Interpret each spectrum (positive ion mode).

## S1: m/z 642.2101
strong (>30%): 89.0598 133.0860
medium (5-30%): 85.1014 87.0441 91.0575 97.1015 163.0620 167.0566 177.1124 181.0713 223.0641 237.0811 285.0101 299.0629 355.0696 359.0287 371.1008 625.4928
Low-mass fragments fit 167.0566 C6H7N4O2+, 133.0860 C6H13O3+, 97.1015 C7H13+, 89.0598 C4H9O2+, 87.0441 C4H7O2+, 85.1014 C6H13+. tR 698 s.

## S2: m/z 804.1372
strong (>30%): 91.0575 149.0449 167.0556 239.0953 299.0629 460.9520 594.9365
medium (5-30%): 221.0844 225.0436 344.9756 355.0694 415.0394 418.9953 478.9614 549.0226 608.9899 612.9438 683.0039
Likely siloxane background ion. Estimated probability 0.95. tR 770 s.

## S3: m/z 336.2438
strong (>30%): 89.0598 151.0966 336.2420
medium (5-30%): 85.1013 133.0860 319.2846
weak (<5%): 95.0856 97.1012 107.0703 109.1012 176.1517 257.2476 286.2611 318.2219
Low-mass fragments fit 133.0860 C6H13O3+, 107.0703 C4H11O3+, 89.0598 C4H9O2+, 85.1013 C6H13+. tR 661 s.

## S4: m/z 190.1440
strong (>30%): 103.0391 [C4H7O3+ (loss of C5H13N)] 131.0704 [C6H11O3+ (loss of C3H9N)] 190.1439 [C9H20NO3+ (precursor)]
medium (5-30%): 85.0286 [C4H5O2+] 88.0758 [C4H10NO+] 97.0286 [C5H5O2+ (loss of C4H15NO)] 98.0601 [C5H8NO+ (loss of C4H12O2)] 99.0443 [C5H7O2+ (loss of C4H13NO)] 112.0759 [C6H10NO+ (loss of C3H10O2)] 113.0596 [C6H9O2+ (loss of C3H11NO)] 114.0915 [C6H12NO+ (loss of C3H8O2)] 132.1021 [C6H14NO2+ (loss of C3H6O)] 140.0707 144.1020 [C7H14NO2+ (loss of C2H6O)] 158.0816 158.1174 [C8H16NO2+ (loss of CH4O)] 172.0973
weak (<5%): 154.0863
Ion C9H20NO3+, likely [M]+ of C9H20NO3; structure open. Estimated probability 0.86. tR 59 s.

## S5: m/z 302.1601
strong (>30%): 83.0493 [C5H7O+] 123.1169 [C9H15+]
medium (5-30%): 81.0701 [C6H9+] 82.0779 115.0390 [C5H7O3+] 125.0961 [C8H13O+]
weak (<5%): 83.0857 84.0445 [C4H6NO+] 95.0856 107.0856 122.1092 253.1435
Tentative composition C14H24NO6+. Estimated probability 0.53. tR 452 s.

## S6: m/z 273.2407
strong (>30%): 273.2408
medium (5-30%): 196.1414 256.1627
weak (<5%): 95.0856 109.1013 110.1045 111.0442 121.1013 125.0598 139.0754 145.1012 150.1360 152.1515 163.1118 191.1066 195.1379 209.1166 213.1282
No confident match or formula. tR 518 s.

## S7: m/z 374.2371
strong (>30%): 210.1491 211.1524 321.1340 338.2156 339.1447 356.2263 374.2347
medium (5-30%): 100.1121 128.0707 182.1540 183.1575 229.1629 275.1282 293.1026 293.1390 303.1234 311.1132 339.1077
Composition C18H33N2O6+; not identified further. The selected precursor is its M+1 isotope peak. tR 272 s.

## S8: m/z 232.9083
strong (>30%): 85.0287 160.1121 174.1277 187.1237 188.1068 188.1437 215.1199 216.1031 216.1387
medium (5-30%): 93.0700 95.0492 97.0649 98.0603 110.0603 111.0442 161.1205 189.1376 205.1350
Unknown. tR 38 s.

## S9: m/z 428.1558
strong (>30%): 301.1078 [C17H17O5+] 329.1032 [C18H17O6+ (loss of CH9NO4)] 347.1137 [C18H19O7+ (loss of CH7NO3)] 357.0973 [C19H17O7+ (loss of H9NO3)] 375.1074 [C19H19O8+ (loss of 2 H2O + NH3)] 393.0808 393.1211 411.1371 428.1542 [C19H26NO10+ (precursor)]
medium (5-30%): 99.0440 [C5H7O2+] 111.0444 [C6H7O2+] 213.0920 [C14H13O2+] 268.1402 311.0918 [C18H15O5+] 347.0769 [C17H15O8+ (loss of C2H11NO2)] 365.0809 365.1280 411.0907
Ion C19H26NO10+, likely [M+NH4]+ of C19H22O10; structure open. This scan alone may not settle the call. Estimated probability 0.91. tR 44 s.

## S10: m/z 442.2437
strong (>30%): 301.1438 329.1381 [C19H21O5+] 329.1751 [C20H25O4+] 343.1539 [C20H23O5+ (loss of C2H13NO3)] 343.1912 [C21H27O4+ (loss of CH9NO4)] 347.1490 [C19H23O6+ (loss of C3H13NO2)] 361.1648 [C20H25O6+ (loss of C2H11NO2)] 361.2018 [C21H29O5+ (loss of CH7NO3)] 365.1600 [C19H25O7+ (loss of C3H11NO)] 371.1862 [C22H27O5+ (loss of H9NO3)] 375.1436 379.1754 [C20H27O7+ (loss of C2H9NO)] 389.1590 389.1972 [C22H29O6+ (loss of 2 H2O + NH3)] 393.1537 407.1699 407.2088 425.1792
Ion C22H36NO8+, likely [M+NH4]+ of C22H32O8; structure open. Estimated probability 0.95. tR 402 s.
Candidates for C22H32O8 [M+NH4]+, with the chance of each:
  Nigakilactone h, COC1=CC(C)C2CC3OC(=O)CC4(O)C(C)(O)C(OC)C(O)C(C2(C)C1=O)C34C 10%
  other 90%

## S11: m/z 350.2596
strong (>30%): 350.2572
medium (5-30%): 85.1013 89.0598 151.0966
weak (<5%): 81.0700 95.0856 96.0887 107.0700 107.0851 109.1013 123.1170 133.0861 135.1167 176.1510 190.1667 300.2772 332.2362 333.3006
Low-mass fragments fit 133.0861 C6H13O3+, 123.1170 C9H15+, 109.1013 C8H13+, 107.0700 C4H11O3+, 95.0856 C7H11+, 89.0598 C4H9O2+, 85.1013 C6H13+, 81.0700 C6H9+. tR 675 s.

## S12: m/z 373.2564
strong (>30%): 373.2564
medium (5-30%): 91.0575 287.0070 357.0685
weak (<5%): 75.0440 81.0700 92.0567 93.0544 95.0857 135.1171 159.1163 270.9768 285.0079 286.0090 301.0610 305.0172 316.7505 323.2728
Low-mass fragments fit 159.1163 C12H15+, 135.1171 C10H15+, 95.0857 C7H11+, 93.0544 C3H9O3+, 81.0700 C6H9+, 75.0440 C3H7O2+. tR 695 s.

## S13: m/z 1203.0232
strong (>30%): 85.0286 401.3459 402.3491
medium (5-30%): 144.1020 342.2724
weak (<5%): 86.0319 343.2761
Low-mass fragments fit 144.1020 C7H14NO2+, 85.0286 C4H5O2+. tR 603 s.

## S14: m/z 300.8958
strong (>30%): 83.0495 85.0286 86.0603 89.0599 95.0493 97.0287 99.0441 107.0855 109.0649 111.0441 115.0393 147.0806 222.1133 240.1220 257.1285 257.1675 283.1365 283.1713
Likely inorganic or metal-containing ion. This scan alone may not settle the call. Estimated probability 0.78. tR 38 s.

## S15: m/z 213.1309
strong (>30%): 139.0754 213.1308 [C12H21OS+ (precursor)]
medium (5-30%): 81.0701 [C6H9+] 93.0700 [C7H9+] 95.0856 [C7H11+] 97.0649 [C6H9O+] 107.0856 [C8H11+] 109.1012 [C8H13+] 111.0805 [C7H11O+] 121.0649 [C8H9O+ (loss of C4H12S)] 125.0961 [C8H13O+ (loss of C4H8S)] 135.0805 [C9H11O+ (loss of C3H10S)] 153.0911 163.1482 [C12H19+ (loss of H2OS)] 181.0860 195.1018
weak (<5%): 121.1012 [C9H13+ (loss of C3H8OS)] 163.0754
Ion C12H21OS+, likely [M+H]+ of C12H20OS; structure open. This scan alone may not settle the call. Estimated probability 0.71. tR 455 s.

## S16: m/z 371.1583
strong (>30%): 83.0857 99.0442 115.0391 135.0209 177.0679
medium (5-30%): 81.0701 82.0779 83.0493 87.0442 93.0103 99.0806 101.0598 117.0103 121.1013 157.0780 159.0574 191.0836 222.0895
Low-mass fragments fit 121.1013 C9H13+, 115.0391 C5H7O3+, 101.0598 C5H9O2+, 99.0806 C6H11O+, 99.0442 C5H7O2+, 87.0442 C4H7O2+, 83.0857 C6H11+, 83.0493 C5H7O+, 81.0701 C6H9+. tR 510 s.

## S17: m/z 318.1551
strong (>30%): 83.0493 [C5H7O+] 99.0442 [C5H7O2+] 115.0391 [C5H7O3+]
medium (5-30%): 82.0415 95.0856 [C7H11+] 97.0649 [C6H9O+] 101.0234 [C4H5O3+] 101.0598 [C5H9O2+] 109.1013 [C8H13+] 115.0754 [C6H11O2+] 121.1013 [C9H13+] 123.0805 [C8H11O+] 133.0496 [C5H9O4+] 137.0962 [C9H13O+] 139.1119 [C9H15O+] 155.1068 [C9H15O2+]
weak (<5%): 81.0701 [C6H9+] 87.0442 [C4H7O2+]
Tentative composition C14H24NO7+. Estimated probability 0.65. tR 377 s.

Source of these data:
Source given for the study: environmental samples
MS platform: Q Exactive
Study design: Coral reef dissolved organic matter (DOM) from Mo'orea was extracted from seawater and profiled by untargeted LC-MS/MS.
Material: seawater DOM (PPL extract)
Setting: coral reef, Mo'orea
Method: Q Exactive LC-MS/MS, PPL extract
Title: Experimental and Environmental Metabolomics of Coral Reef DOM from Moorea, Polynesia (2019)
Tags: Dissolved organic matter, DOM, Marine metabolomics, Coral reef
